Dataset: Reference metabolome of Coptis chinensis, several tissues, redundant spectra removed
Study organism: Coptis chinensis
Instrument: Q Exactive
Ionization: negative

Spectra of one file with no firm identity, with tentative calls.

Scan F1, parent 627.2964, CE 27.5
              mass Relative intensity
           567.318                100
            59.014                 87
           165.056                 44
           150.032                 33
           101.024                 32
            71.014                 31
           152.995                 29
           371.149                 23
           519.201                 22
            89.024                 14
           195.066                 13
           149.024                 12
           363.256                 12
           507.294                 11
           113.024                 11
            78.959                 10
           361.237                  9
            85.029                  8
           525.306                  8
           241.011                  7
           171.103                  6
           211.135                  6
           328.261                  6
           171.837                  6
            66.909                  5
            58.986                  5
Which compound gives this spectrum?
Fragments with one fitting formula: 171.103 C9H15O3-, 113.024 C5H5O3-, 101.024 C4H5O3-, 89.024 C3H5O3-, 85.029 C4H5O2-, 71.014 C3H3O2-, 59.014 C2H3O2-. No formula scored well. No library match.

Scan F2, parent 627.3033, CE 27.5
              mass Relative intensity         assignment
           627.305                100        precursor
           529.266                 52       C26H41O11-
           101.024                 27          C4H5O3-
            59.014                 22          C2H3O2-
            71.014                 22          C3H3O2-
            89.024                 14          C3H5O3-
            85.030                 13          C4H5O2-
           113.024                 13          C5H5O3-
           115.040                 12          C5H7O3-
           511.256                 11       C26H39O10-
            73.029                  9          C3H5O2-
            75.009                  9          C2H3O3-
           119.035                  8          C4H7O4-
           161.046                  7          C6H9O5-
           131.035                  6          C5H7O4-
            99.009                  5          C4H3O3-
           231.176                  5         C16H23O-
           411.170                  4
           431.157                  4       C19H27O11-
            83.014                  2          C4H3O2-
           349.204                  2        C20H29O5-
            80.965                  2
            97.030                  2          C5H5O2-
           165.055                  2
            87.009                  2
           191.058                  2
           289.181                  2
            95.861                  1
           271.172                  1
           179.055                  1
           416.377                  1
           119.050                  1
           145.088                  1
           225.007                  1
            79.958                  1
           111.008                  1
Identity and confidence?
Best ion formula, uncertain: C31H47O13-. Estimated probability 0.81.

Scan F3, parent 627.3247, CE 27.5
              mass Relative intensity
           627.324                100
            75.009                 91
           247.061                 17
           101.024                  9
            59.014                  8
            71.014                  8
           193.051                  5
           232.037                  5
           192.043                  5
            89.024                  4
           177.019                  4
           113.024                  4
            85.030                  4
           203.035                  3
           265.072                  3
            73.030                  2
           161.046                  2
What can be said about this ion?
Candidate ion formulas, none certain: C28H51O15- 0.55. Under C28H51O15-: fragments: 247.061 C13H11O5-, 193.051 C10H9O4-, 177.019 C9H5O4-, 113.024 C5H5O3-, 101.024 C4H5O3-, 89.024 C3H5O3-, 85.030 C4H5O2-, 75.009 C2H3O3-, 71.014 C3H3O2-, 59.014 C2H3O2-. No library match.

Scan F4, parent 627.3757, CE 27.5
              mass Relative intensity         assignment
           627.376                100        precursor
            59.014                 15          C2H3O2-
           127.076                 15         C7H11O2-
           101.024                 13          C4H5O3-
            71.014                 10          C3H3O2-
            89.024                  9          C3H5O3-
           223.061                  6        C11H11O5-
           113.024                  5          C5H5O3-
           164.048                  5         C9H8O3-•
           465.323                  4        C27H45O6-
            85.029                  4          C4H5O2-
            83.050                  3           C5H7O-
           119.035                  3          C4H7O4-
           152.996                  2
            73.029                  2          C3H5O2-
            87.045                  2          C4H7O2-
           231.176                  1         C16H23O-
            57.034                  1           C3H5O-
           205.051                  1         C11H9O4-
            98.037                  1
           149.024                  1          C8H5O3-
           253.182                  1        C15H25O3-
           518.555                  1
            55.040                  1
            55.987                  1
Annotation?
Ion C33H55O11-, likely [M-H]- of C33H56O11; structure open. Estimated probability 0.83.

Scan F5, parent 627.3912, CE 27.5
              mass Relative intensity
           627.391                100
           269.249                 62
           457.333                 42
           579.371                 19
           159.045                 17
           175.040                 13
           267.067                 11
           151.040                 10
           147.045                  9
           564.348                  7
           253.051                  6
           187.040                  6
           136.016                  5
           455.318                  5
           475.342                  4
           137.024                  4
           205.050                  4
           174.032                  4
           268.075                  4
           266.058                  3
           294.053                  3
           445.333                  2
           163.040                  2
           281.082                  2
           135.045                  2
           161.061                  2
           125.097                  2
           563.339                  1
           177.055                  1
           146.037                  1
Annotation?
Candidate ion formulas, none certain: C37H55O8- 0.68. The first would be C37H56O8 as [M-H]-. Under C37H55O8-: peaks explained: 579.371 C36H51O6-, 475.342 C29H47O5-, 457.333 C29H45O4-, 455.318 C29H43O4-, 269.249 C17H33O2-, 267.067 C16H11O4-, 253.051 C15H9O4-, 205.050 C11H9O4-, 187.040 C11H7O3-, 175.040 C10H7O3-, 159.045 C10H7O2-, 151.040 C8H7O3-, 147.045 C9H7O2-, 137.024 C7H5O3-. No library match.

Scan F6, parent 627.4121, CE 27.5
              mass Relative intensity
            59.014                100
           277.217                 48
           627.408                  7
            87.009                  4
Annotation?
Candidate ion formulas, none certain: C34H59O10- 0.73. Under C34H59O10-: fragment formulas: 277.217 C18H29O2-, 87.009 C3H3O3-, 59.014 C2H3O2-. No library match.

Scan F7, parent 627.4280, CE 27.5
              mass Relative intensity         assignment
           307.192                100        C18H27O4-
           289.181                 49        C18H25O3-
           113.061                 21          C6H9O2-
           209.119                 15        C12H17O3-
           135.081                 14          C9H11O-
           193.123                 10        C12H17O2-
           211.134                  9        C12H19O3-
           151.113                  7         C10H15O-
           109.066                  6           C7H9O-
            95.050                  6           C6H7O-
            87.009                  6          C3H3O3-
           171.103                  6         C9H15O3-
           233.155                  5        C15H21O2-
           149.097                  5         C10H13O-
           313.238                  4        C18H33O4-
           185.119                  4        C10H17O3-
            83.050                  4
           195.139                  3
           577.388                  3
           113.097                  3
           250.882                  3
            72.940                  3
           123.081                  3
           241.004                  3
           165.831                  3
            57.035                  2
What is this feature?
Best ion formula, uncertain: C38H59O7-. Estimated probability 0.58.

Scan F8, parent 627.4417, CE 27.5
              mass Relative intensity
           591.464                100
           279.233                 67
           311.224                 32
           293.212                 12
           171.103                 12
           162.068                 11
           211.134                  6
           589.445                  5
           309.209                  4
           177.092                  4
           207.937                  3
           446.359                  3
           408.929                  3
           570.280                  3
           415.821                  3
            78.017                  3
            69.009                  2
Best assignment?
Precursor loses HCl to 591.464. Fragments with one fitting formula: 171.103 C9H15O3-. No formula scored well. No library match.

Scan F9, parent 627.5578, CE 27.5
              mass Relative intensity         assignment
           299.260                100        C18H35O3-
           253.254                 42         C17H33O-
           327.291                 24        C20H39O3-
            59.014                 14          C2H3O2-
Annotation?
Best ion formula, uncertain: C38H75O6-. Estimated probability 0.90.

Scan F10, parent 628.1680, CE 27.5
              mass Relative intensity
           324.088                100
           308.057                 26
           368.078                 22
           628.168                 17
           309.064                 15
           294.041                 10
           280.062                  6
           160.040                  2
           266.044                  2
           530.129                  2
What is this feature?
Candidate ion formulas, none certain: C30H30NO14- 0.81. The first would be C30H31NO14 as [M-H]-. Under C30H30NO14-: assigned ions: 368.078 C19H14NO7-, 324.088 C18H14NO5-, 308.057 C17H10NO5-, 280.062 C16H10NO4-. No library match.

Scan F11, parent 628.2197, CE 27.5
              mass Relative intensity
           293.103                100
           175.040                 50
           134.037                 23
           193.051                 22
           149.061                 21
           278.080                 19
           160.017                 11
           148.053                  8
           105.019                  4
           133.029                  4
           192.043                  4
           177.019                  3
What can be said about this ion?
Candidate ion formulas, none certain: C35H34NO10- 0.37. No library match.

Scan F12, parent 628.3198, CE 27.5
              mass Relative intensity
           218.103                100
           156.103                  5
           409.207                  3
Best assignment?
Candidate ion formulas, none certain: C27H50NO15- 0.65; C28H54NO10S2- 0.23. Under C27H50NO15-: assigned ions: 218.103 C9H16NO5-, 156.103 C8H14NO2-. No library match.

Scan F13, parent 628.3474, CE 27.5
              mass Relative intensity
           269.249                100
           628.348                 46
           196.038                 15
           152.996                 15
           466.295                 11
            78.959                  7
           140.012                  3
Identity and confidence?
Precursor loses C6H10O5 to 466.295. Candidate ion formulas, none certain: C28H55NO12P- 0.75. Under C28H55NO12P-: main product ions: 466.295 C22H45NO7P-, 269.249 C17H33O2-, 196.038 C5H11NO5P-, 152.996 C3H6O5P-, 78.959 O3P-. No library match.

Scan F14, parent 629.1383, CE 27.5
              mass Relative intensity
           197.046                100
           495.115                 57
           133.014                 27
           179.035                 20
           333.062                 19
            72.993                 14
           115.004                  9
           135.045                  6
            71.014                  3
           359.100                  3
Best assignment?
Candidate ion formulas, none certain: C26H29O18- 0.57. The first would be C26H30O18 as [M-H]-. Under C26H29O18-: assigned ions: 495.115 C22H23O13-, 333.062 C16H13O8-, 197.046 C9H9O5-, 179.035 C9H7O4-, 135.045 C8H7O2-, 133.014 C4H5O5-, 115.004 C4H3O4-, 72.993 C2HO3-. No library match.

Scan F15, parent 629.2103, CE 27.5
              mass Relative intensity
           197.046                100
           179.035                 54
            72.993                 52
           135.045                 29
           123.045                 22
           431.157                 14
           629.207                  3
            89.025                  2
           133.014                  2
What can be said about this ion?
Candidate ion formulas, none certain: C28H37O16- 0.56. Under C28H37O16-: peaks explained: 431.157 C19H27O11-, 197.046 C9H9O5-, 179.035 C9H7O4-, 135.045 C8H7O2-, 123.045 C7H7O2-, 72.993 C2HO3-. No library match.
